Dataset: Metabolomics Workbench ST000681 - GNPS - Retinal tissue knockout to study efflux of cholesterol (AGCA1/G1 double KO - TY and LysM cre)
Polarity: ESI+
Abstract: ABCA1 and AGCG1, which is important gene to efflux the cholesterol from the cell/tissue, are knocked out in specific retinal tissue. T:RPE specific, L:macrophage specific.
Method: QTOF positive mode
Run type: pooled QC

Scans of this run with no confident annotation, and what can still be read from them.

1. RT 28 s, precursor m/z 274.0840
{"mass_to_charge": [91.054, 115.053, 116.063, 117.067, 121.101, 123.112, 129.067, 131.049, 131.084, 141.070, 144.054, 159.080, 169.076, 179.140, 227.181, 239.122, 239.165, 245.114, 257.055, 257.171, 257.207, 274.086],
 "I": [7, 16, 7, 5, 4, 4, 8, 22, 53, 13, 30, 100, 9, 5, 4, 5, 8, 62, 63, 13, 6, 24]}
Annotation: By mass alone: 141.070 C11H9+, 91.054 C7H7+.

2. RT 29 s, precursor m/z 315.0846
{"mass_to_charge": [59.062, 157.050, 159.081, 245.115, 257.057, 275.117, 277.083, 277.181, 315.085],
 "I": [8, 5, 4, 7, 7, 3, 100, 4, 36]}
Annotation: Ion formula probably C17H15O6+. May be an in-source fragment. Some main peaks are unassigned, so the spectrum may be mixed.

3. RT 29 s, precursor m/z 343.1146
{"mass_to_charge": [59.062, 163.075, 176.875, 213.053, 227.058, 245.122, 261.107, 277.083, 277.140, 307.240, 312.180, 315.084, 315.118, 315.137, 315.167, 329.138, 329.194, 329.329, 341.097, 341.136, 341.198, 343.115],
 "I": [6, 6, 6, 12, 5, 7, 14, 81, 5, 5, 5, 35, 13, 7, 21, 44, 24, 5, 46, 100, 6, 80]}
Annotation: Precursor loses CO to 315.118, C2H4 to 315.084.

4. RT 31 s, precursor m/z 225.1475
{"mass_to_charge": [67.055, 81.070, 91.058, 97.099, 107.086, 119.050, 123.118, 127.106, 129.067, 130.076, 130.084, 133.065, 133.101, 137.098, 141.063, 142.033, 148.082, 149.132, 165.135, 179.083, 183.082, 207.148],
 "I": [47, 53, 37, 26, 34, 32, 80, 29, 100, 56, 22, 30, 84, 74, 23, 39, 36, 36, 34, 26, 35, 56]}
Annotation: By mass alone: 149.132 C11H17+, 133.101 C10H13+, 107.086 C8H11+, 81.070 C6H9+, 67.055 C5H7+.

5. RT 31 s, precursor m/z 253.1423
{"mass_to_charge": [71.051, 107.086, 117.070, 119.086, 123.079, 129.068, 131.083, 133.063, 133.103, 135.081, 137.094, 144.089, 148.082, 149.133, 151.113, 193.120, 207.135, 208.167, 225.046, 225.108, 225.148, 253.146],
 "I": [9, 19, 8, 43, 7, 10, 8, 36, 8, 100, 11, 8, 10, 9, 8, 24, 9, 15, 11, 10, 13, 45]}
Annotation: Precursor loses CO to 225.148, C2H4O2 to 193.120, C6H10O4 to 107.086. Ion formula probably C14H21O4+.

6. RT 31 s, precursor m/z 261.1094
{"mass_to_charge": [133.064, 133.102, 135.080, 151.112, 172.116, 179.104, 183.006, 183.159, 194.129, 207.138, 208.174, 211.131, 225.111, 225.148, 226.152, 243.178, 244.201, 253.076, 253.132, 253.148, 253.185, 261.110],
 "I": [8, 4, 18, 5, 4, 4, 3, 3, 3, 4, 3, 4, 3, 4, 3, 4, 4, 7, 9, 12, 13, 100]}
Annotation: Peaks explained: 151.112 C10H15O+, 135.080 C9H11O+, 133.064 C9H9O+. Ion formula probably C13H18NaO4+.

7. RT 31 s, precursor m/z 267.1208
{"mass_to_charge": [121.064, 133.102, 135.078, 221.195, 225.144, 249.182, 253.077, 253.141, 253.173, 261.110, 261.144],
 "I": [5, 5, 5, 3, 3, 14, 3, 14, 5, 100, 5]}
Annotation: Ion formula probably C12H20NaO5+. This spectrum alone may not be enough to confirm it. Some main peaks are unassigned, so the spectrum may be mixed.

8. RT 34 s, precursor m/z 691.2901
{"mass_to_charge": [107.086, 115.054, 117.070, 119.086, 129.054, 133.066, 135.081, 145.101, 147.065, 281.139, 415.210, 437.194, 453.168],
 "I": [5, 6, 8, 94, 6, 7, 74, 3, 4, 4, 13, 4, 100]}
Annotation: By mass alone: 119.086 C9H11+, 117.070 C9H9+, 115.054 C9H7+. Candidate ion formulas, none certain: C42H43O9+, score 0.15.

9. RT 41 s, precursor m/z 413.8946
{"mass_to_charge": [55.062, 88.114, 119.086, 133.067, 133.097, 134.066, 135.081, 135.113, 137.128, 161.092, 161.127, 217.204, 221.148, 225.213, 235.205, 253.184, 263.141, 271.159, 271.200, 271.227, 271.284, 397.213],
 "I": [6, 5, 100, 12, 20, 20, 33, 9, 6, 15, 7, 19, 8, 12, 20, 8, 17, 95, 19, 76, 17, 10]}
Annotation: By mass alone: 135.081 C9H11O+, 119.086 C9H11+.

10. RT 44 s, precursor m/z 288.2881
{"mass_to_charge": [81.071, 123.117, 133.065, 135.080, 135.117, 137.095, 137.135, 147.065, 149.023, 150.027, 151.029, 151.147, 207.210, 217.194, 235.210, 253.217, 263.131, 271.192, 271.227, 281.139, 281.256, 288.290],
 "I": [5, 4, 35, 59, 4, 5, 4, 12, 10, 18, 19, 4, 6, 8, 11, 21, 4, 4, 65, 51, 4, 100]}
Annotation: By mass alone: 81.071 C6H9+.

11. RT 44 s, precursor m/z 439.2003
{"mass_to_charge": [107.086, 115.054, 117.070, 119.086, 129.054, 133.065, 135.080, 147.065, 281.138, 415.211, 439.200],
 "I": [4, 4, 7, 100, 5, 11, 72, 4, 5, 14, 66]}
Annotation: By mass alone: 119.086 C9H11+, 117.070 C9H9+.

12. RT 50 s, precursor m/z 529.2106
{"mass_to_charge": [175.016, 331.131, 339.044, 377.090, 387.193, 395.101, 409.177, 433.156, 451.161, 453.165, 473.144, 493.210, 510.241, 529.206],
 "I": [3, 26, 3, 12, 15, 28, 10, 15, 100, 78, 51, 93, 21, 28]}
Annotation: Precursor loses C6H6 to 451.161. Candidate ion formulas, none certain: C27H34N2O7P+, score 0.37.

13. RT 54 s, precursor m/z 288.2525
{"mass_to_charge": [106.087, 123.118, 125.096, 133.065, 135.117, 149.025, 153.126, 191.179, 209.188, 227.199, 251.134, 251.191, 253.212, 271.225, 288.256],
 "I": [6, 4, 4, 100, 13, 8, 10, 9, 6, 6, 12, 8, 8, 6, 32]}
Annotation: Ion formula probably C16H34NO3+.

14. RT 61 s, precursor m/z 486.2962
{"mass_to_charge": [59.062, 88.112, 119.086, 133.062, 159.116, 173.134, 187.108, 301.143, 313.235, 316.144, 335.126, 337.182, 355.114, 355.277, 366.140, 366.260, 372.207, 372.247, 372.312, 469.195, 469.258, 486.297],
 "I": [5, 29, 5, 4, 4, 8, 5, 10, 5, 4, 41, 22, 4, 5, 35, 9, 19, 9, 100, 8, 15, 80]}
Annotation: By mass alone: 119.086 C9H11+, 88.112 C5H14N+, 59.062 C2H7N2+.

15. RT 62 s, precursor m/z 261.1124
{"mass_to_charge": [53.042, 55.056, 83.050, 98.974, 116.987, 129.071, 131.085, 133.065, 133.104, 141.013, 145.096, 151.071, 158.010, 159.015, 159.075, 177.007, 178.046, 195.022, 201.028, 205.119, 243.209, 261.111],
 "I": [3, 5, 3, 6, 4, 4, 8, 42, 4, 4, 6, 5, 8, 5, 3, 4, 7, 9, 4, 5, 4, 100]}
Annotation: Ion formula probably C15H17O4+.

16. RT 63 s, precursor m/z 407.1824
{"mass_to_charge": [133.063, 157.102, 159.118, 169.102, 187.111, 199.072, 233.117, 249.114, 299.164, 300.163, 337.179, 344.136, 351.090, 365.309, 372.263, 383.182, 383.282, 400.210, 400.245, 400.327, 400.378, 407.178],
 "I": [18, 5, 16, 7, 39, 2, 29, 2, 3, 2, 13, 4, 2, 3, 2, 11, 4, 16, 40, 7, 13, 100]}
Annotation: By mass alone: 169.102 C13H13+, 157.102 C12H13+.

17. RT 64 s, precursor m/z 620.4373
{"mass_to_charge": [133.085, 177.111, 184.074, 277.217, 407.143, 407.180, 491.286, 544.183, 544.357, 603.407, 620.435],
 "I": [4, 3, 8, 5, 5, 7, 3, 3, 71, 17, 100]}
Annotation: Precursor loses NH3 to 603.407. Ion formula probably C32H62NO10+.
Possible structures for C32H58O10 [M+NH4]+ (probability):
  CCCCCCCCc1ccc(OCCOCCOCCOCCOCCOCCOCCOCCOCCO)cc1: 0.25
  none of these: 0.75

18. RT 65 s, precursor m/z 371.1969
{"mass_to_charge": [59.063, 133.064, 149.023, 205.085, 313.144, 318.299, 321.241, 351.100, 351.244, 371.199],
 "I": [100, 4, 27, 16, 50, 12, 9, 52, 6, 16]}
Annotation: Composition C21H27N2O4+; not identified further. This ion alone may not settle the call. Some main peaks are unassigned, so the spectrum may be mixed.

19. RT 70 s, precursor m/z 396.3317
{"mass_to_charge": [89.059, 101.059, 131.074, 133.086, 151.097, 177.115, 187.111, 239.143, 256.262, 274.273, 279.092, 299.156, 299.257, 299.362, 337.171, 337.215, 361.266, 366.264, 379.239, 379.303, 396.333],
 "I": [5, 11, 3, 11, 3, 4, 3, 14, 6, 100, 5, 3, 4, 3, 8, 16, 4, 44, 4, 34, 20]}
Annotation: Precursor loses NH3 to 379.303. By mass alone: 89.059 C4H9O2+.

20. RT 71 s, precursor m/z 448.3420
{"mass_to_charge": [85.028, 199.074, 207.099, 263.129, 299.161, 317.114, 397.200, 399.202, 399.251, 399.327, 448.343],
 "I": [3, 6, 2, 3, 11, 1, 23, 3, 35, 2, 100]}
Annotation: Ion formula probably C27H46NO4+. May be an in-source fragment.

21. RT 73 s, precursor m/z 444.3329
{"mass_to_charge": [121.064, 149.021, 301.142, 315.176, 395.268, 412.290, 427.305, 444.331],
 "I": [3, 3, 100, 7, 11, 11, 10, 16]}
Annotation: Precursor loses NH3 to 427.305. Ion formula probably C24H46NO6+. This spectrum alone may not be enough to confirm it. Some main peaks are unassigned, so the spectrum may be mixed.

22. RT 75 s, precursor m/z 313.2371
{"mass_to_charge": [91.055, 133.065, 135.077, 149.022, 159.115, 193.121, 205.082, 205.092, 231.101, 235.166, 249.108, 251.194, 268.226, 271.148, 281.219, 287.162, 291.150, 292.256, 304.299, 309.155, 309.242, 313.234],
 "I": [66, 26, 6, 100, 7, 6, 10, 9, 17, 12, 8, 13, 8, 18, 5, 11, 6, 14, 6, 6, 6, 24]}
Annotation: Ion formula probably C18H33O4+.
